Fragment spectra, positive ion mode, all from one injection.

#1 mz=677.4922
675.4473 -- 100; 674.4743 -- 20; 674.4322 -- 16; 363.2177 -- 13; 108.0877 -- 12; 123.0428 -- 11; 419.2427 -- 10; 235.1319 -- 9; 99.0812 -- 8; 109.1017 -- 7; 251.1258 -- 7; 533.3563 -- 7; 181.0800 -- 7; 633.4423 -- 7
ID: Ion formula probably C40H69O8+. This ion alone may not settle the call. Retention 9.6 min.

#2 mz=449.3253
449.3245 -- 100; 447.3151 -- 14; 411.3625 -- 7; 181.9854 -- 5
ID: Ion formula probably C34H41+. Possibly formed in the source. Retention 9.1 min.

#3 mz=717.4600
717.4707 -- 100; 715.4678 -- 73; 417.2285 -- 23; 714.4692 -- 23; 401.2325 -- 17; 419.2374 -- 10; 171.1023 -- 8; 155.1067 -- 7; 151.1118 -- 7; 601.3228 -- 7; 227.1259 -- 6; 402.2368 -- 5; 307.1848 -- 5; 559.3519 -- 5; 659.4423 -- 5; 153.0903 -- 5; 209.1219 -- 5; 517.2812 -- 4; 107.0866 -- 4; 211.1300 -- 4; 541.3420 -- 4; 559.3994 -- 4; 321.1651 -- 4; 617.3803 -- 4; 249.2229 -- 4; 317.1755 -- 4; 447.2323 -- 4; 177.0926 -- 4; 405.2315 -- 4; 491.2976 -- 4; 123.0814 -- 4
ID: Ion formula probably C34H70NO12S+. The selected precursor is its M+1 isotope peak. Retention 8.8 min.

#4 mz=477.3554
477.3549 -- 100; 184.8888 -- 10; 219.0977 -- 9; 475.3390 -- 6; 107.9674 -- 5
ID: Ion formula probably C27H50NaO5+. This ion alone may not settle the call. Retention 9.6 min.

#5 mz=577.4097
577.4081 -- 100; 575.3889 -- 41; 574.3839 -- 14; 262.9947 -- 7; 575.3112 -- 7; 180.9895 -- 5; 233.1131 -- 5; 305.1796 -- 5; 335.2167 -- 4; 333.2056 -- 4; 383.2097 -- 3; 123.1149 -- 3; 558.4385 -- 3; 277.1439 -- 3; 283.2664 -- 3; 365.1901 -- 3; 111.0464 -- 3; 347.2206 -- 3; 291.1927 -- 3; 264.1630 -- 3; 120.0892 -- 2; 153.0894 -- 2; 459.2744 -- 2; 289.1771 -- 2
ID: Formula candidates: C32H58NaO7+, score 0.11. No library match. Retention 8.9 min.

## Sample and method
Source: Homo sapiens
MS platform: maXis
Study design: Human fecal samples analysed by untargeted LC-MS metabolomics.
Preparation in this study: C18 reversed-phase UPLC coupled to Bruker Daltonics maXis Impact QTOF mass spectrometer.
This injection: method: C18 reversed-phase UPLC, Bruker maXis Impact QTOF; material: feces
Project: ONR - Human- QTOF
MassIVE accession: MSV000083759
